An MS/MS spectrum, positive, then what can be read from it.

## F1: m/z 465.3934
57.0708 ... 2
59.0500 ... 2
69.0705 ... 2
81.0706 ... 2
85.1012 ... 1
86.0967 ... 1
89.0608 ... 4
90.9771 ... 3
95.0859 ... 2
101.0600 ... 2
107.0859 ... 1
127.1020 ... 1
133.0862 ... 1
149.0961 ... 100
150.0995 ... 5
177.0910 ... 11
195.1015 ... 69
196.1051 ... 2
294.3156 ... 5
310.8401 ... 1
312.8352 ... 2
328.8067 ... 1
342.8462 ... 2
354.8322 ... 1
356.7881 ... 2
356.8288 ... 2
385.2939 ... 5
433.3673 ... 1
Ranked ion formulas (unconfirmed): C29H53O4+ (score 0.89, explains 56%). If right, neutral C29H52O4, [M+H]+. If C29H53O4+: main product ions: 195.1015 C11H15O3+, 177.0910 C11H13O2+, 149.0961 C10H13O+. RT = 2990 s

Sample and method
Species: Bathymodiolus gladius
Instrument: Q Exactive
Preparation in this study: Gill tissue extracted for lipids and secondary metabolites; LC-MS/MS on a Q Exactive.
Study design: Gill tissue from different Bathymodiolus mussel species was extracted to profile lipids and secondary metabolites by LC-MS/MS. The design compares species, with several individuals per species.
Material: gill tissue
Dataset: Bathymodiolus comp
Keywords: metabolomics
Accession: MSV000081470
